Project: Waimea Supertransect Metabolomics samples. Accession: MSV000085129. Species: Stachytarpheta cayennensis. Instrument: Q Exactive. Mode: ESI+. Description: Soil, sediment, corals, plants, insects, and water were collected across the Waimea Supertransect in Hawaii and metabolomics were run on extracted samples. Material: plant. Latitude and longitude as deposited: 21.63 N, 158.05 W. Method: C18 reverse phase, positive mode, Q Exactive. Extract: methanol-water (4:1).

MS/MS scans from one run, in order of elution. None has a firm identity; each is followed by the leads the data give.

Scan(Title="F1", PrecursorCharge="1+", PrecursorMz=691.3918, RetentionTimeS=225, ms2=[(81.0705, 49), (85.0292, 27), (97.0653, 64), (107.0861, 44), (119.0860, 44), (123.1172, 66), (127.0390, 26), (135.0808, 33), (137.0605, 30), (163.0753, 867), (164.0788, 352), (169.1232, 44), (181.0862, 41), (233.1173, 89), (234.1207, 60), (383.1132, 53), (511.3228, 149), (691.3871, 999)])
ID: By mass alone: 123.1172 C9H15+, 119.0860 C9H11+, 97.0653 C6H9O+. No formula scored well. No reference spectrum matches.

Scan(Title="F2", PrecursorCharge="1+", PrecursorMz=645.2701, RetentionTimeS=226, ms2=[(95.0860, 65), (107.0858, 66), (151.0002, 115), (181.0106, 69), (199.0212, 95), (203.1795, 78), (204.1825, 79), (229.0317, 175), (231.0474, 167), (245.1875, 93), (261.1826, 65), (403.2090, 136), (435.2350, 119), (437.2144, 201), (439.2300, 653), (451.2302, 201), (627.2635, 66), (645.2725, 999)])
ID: Tentative composition C28H46NaO15+. A better scan would help confirm this.
Assigned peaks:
  95.0860 C7H11+
  107.0858 C8H11+
  151.0002 C5H4NaO4+
  181.0106 C6H6NaO5+
  199.0212 C6H8NaO6+
  203.1795 C15H23+
  229.0317 C7H10NaO7+
  231.0474 C7H12NaO7+
  245.1875 C15H26NaO+
  261.1826 C15H26NaO2+
  403.2090 C21H32NaO6+
  435.2350 C22H36NaO7+
  437.2144 C21H34NaO8+
  439.2300 C21H36NaO8+
  451.2302 C22H36NaO8+
  627.2635 C28H44NaO14+ loss of H2O
  645.2725 precursor

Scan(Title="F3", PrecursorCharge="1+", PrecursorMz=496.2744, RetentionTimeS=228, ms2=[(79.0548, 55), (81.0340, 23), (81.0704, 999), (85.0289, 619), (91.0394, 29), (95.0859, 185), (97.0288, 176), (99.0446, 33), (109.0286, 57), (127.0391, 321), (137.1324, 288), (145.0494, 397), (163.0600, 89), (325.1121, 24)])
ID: Tentatively Jasminoside N, CC(C)=CCCC(C)=CCOC1OC(COC2OC(CO)C(O)C(O)C2O)C(O)C(O)C1O or a related isomer (C22H38O11, [M+NH4]+).
Possible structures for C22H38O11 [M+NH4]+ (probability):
  0.12 Jasminoside N, CC(C)=CCCC(C)=CCOC1OC(COC2OC(CO)C(O)C(O)C2O)C(O)C(O)C1O
  0.09 C=CC(C)(CCC=C(C)C)OC1OC(CO)C(OC2OC(CO)C(O)C(O)C2O)C(O)C1O
  0.06 CC(C)=CCCC(C)=CCOC1OC(CO)C(OC2OC(CO)C(O)C(O)C2O)C(O)C1O
  0.03 C=CC(C)(CCC=C(C)C)OC1OC(COC2OC(CO)C(O)C(O)C2O)C(O)C(O)C1O (in silico)
  0.70 none of these
Assigned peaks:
  79.0548 C6H7+
  81.0704 C6H9+
  85.0289 C4H5O2+
  95.0859 C7H11+
  97.0288 C5H5O2+
  109.0286 C6H5O2+
  127.0391 C6H7O3+
  137.1324 C10H17+
  145.0494 C6H9O4+
  163.0600 C6H11O5+

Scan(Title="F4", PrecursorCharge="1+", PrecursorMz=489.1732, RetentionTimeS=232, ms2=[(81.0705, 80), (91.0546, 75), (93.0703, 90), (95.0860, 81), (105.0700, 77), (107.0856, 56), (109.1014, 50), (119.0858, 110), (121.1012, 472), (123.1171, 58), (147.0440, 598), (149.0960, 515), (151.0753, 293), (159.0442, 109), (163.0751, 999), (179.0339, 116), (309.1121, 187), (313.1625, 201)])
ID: Tentative composition C25H29O10+.
Assigned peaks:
  81.0705 C6H9+
  91.0546 C7H7+
  93.0703 C7H9+
  95.0860 C7H11+
  105.0700 C8H9+
  107.0856 C8H11+
  109.1014 C8H13+
  119.0858 C9H11+
  121.1012 C9H13+
  123.1171 C9H15+
  147.0440 C9H7O2+
  149.0960 C10H13O+
  151.0753 C9H11O2+
  159.0442 C10H7O2+
  163.0751 C10H11O2+
  179.0339 C9H7O4+
  309.1121 C19H17O4+

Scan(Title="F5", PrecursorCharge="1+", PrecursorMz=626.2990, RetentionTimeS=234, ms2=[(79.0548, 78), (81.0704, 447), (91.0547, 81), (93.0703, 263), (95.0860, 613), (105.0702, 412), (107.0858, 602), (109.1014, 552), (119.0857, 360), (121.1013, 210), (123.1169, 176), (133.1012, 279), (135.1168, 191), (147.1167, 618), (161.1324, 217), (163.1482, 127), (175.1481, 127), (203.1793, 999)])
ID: Likely formula C27H44O15 ([M+NH4]+, ion C27H48NO15+).
Assigned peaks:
  79.0548 C6H7+
  81.0704 C6H9+
  91.0547 C7H7+
  93.0703 C7H9+
  95.0860 C7H11+
  105.0702 C8H9+
  107.0858 C8H11+
  109.1014 C8H13+
  119.0857 C9H11+
  121.1013 C9H13+
  123.1169 C9H15+
  133.1012 C10H13+
  135.1168 C10H15+
  147.1167 C11H15+
  161.1324 C12H17+
  163.1482 C12H19+
  175.1481 C13H19+
  203.1793 C15H23+

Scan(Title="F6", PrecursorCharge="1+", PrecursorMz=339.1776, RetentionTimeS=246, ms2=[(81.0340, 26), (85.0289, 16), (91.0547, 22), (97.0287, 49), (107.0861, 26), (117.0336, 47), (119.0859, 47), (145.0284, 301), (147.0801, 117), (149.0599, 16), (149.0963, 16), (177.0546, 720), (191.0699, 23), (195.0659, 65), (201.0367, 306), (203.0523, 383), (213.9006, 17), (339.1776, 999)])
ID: By mass alone: 147.0801 C10H11O+, 119.0859 C9H11+, 97.0287 C5H5O2+. Tentative formulas, best first: C16H28NaO6+ (score 0.09, explains 82%). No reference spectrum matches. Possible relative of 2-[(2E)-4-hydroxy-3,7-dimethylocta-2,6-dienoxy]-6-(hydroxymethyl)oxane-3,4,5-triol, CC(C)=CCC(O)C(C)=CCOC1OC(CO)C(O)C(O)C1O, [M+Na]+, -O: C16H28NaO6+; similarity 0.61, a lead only.

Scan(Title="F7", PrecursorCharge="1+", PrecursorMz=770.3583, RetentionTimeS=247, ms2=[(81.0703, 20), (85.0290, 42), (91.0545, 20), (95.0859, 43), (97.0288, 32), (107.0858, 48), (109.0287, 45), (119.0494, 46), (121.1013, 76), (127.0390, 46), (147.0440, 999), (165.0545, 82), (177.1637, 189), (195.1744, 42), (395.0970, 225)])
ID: Likely formula C37H52O16 ([M+NH4]+, ion C37H56NO16+).
Assigned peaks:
  85.0290 C4H5O2+
  95.0859 C7H11+
  107.0858 C8H11+
  109.0287 C6H5O2+
  119.0494 C8H7O+
  121.1013 C9H13+
  127.0390 C6H7O3+
  147.0440 C9H7O2+
  165.0545 C9H9O3+
  177.1637 C13H21+
  195.1744 C13H23O+
  395.0970 C18H19O10+

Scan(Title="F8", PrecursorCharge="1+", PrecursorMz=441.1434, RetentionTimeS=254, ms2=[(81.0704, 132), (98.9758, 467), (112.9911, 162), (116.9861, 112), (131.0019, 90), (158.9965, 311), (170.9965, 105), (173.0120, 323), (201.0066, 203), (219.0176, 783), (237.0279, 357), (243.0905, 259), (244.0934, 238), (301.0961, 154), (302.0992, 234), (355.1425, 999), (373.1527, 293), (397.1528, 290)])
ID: Losses from the precursor: C3H2O3 to 355.1425. By mass alone: 81.0704 C6H9+. No formula scored well. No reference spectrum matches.

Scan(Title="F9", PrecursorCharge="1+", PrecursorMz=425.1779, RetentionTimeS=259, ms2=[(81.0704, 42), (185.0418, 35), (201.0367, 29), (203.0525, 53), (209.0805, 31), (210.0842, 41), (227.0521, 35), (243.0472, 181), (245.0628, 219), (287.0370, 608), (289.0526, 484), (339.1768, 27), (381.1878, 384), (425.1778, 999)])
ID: Tentatively C=CC(C)(CCC=C(C)C)OC1OC(COC(=O)CC(=O)O)C(O)C(O)C1O or a related isomer (C19H30O9, [M+Na]+).
Possible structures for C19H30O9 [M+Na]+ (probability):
  0.40 C=CC(C)(CCC=C(C)C)OC1OC(COC(=O)CC(=O)O)C(O)C(O)C1O
  0.19 CC(C)=CCCC(C)=CCOC1OC(COC(=O)CC(=O)O)C(O)C(O)C1O
  0.41 none of these
Assigned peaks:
  81.0704 C6H9+
  185.0418 C6H10NaO5+
  201.0367 C6H10NaO6+
  203.0525 C6H12NaO6+
  209.0805 C11H13O4+
  227.0521 C8H12NaO6+
  243.0472 C8H12NaO7+
  245.0628 C8H14NaO7+
  287.0370 C9H12NaO9+
  289.0526 C9H14NaO9+
  381.1878 C18H30NaO7+ loss of CO2
  425.1778 precursor

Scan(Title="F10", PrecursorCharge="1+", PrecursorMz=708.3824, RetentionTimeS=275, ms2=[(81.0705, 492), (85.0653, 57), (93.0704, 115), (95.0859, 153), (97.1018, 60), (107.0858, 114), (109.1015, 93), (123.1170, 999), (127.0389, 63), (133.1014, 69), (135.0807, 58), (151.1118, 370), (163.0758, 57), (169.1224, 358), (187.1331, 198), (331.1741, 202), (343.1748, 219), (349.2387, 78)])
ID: By mass alone: 169.1224 C10H17O2+, 151.1118 C10H15O+, 135.0807 C9H11O+, 133.1014 C10H13+, 127.0389 C6H7O3+, 123.1170 C9H15+, 109.1015 C8H13+, 107.0858 C8H11+, 95.0859 C7H11+, 93.0704 C7H9+, 85.0653 C5H9O+. No formula scored well. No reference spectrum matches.

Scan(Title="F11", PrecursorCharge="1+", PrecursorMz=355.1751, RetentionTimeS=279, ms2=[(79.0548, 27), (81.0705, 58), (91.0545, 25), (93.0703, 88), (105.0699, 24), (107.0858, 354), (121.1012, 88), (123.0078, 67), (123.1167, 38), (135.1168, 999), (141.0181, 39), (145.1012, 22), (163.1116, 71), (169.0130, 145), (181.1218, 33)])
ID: Tentative formulas, best first: C18H27O7+ (score 0.83, explains 90%). If right, neutral C18H26O7, [M+H]+. If C18H27O7+: main product ions: 169.0130 C7H5O5+, 163.1116 C11H15O+, 135.1168 C10H15+, 121.1012 C9H13+, 107.0858 C8H11+, 93.0703 C7H9+, 81.0705 C6H9+. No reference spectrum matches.

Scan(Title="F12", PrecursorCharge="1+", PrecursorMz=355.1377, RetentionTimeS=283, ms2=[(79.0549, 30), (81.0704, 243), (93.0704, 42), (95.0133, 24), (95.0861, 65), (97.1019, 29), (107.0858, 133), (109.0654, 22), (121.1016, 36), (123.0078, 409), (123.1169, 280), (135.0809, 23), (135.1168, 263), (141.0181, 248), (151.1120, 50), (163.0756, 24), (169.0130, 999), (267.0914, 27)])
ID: By mass alone: 141.0181 C6H5O4+, 135.1168 C10H15+, 123.1169 C9H15+, 107.0858 C8H11+, 95.0861 C7H11+. Tentative formulas, best first: C17H23O8+ (score 0.27, explains 82%). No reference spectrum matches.

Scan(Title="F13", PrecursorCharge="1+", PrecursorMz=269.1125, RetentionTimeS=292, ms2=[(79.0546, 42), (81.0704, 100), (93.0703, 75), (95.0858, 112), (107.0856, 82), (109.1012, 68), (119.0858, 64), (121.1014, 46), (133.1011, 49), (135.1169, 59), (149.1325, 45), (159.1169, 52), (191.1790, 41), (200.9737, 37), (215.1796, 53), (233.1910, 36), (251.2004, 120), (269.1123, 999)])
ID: By mass alone: 109.1012 C8H13+, 107.0856 C8H11+, 95.0858 C7H11+, 93.0703 C7H9+, 81.0704 C6H9+, 79.0546 C6H7+. No formula scored well. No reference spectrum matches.

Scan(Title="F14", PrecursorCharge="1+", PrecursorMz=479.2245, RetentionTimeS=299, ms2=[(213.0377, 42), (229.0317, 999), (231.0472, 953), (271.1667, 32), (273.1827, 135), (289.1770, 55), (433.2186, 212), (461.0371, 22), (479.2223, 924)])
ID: Losses from the precursor: CH2O2 to 433.2186. No formula scored well. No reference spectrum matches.

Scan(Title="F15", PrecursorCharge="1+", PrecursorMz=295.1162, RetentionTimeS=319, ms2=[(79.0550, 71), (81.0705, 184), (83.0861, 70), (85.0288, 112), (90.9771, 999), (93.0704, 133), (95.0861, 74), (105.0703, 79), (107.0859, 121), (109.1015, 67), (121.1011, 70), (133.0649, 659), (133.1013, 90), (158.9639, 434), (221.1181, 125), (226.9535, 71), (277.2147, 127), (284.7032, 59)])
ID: Losses from the precursor: C6H10O5 to 133.0649. By mass alone: 133.1013 C10H13+, 121.1011 C9H13+, 109.1015 C8H13+, 107.0859 C8H11+, 105.0703 C8H9+, 93.0704 C7H9+, 85.0288 C4H5O2+. No formula scored well. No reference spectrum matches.

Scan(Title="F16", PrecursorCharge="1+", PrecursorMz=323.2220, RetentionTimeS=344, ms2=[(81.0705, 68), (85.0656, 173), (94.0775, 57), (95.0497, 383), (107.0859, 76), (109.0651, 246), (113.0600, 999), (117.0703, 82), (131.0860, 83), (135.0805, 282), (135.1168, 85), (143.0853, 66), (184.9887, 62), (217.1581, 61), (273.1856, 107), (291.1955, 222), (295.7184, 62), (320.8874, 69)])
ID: Likely formula C19H30O4 ([M+H]+, ion C19H31O4+).
Assigned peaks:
  81.0705 C6H9+
  85.0656 C5H9O+
  95.0497 C6H7O+
  107.0859 C8H11+
  109.0651 C7H9O+
  113.0600 C6H9O2+
  117.0703 C9H9+
  131.0860 C10H11+
  135.0805 C9H11O+
  135.1168 C10H15+
  143.0853 C11H11+
  217.1581 C15H21O+
  273.1856 C18H25O2+ loss of CH6O2
  291.1955 C18H27O3+ loss of CH4O

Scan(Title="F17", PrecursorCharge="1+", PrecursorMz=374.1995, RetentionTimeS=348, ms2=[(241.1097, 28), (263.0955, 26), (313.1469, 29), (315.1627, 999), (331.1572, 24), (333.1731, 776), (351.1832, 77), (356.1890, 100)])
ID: Losses from the precursor: H2O to 356.1890. Tentative formulas, best first: C18H32NO5S+ (score 0.66, explains 69%); C21H29ClN3O+ (score 0.12, explains 73%). If right, neutral C18H31NO5S, [M+H]+. If C18H32NO5S+: fragments: 356.1890 C18H30NO4S+, 333.1731 C16H29O5S+, 315.1627 C16H27O4S+. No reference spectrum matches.

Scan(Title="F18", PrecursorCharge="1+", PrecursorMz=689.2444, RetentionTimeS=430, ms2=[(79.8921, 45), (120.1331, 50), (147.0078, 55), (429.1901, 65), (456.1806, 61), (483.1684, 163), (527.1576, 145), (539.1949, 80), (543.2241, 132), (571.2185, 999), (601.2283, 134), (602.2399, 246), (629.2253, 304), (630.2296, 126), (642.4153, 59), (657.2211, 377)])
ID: Losses from the precursor: C2H4O2 to 629.2253. Tentative formulas, best first: C35H37N4O11+ (score 0.09, explains 83%). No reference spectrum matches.

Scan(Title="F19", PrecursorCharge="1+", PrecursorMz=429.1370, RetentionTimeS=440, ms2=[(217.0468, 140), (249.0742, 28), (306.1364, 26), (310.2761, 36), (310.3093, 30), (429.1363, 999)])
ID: Likely formula C17H26O11 ([M+Na]+, ion C17H26NaO11+). Likely class: Prenol lipids. A better scan would help confirm this.
Possible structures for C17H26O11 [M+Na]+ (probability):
  0.10 Ipolamiide, COC(=O)C1=COC(OC2OC(CO)C(O)C(O)C2O)C2C(C)(O)CCC12O
  0.08 5,9-epi-penstemoside, COC(=O)C1=COC(OC2OC(CO)C(O)C(O)C2O)C2C(C)CC(O)C12O
  0.82 none of these
Assigned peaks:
  217.0468 C10H10NaO4+
  249.0742 C11H14NaO5+
  429.1363 precursor

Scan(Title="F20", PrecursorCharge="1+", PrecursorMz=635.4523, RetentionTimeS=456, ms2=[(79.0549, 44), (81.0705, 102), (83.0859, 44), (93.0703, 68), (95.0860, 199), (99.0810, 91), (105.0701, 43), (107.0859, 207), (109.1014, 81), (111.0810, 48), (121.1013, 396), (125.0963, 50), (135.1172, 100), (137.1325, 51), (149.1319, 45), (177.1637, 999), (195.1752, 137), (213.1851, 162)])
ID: By mass alone: 137.1325 C10H17+, 135.1172 C10H15+, 125.0963 C8H13O+, 121.1013 C9H13+, 109.1014 C8H13+, 107.0859 C8H11+, 99.0810 C6H11O+, 95.0860 C7H11+, 93.0703 C7H9+. Tentative formulas, best first: C37H63O8+ (score 0.38, explains 74%). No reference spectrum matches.

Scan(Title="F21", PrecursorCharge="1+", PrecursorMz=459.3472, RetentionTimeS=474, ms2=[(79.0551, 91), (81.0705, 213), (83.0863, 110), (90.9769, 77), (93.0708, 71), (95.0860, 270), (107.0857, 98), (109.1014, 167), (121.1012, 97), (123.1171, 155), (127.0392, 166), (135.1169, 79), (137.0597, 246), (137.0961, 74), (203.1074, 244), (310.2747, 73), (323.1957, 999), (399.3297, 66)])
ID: By mass alone: 137.0961 C9H13O+, 135.1169 C10H15+, 127.0392 C6H7O3+, 123.1171 C9H15+, 121.1012 C9H13+, 109.1014 C8H13+, 107.0857 C8H11+, 95.0860 C7H11+. No formula scored well. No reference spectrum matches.

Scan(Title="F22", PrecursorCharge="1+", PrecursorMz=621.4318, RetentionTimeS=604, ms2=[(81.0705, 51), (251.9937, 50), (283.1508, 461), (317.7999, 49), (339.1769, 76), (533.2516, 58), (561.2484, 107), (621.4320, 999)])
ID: Tentative formulas, best first: C31H61N2O10+ (score 0.09, explains 54%). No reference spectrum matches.

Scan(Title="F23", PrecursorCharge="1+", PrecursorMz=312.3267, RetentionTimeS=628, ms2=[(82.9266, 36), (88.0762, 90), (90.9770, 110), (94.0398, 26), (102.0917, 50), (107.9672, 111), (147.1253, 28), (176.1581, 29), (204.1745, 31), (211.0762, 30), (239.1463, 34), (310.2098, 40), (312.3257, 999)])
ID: By mass alone: 102.0917 C5H12NO+, 94.0398 C4H4N3+, 88.0762 C4H10NO+. No formula scored well. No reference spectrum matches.
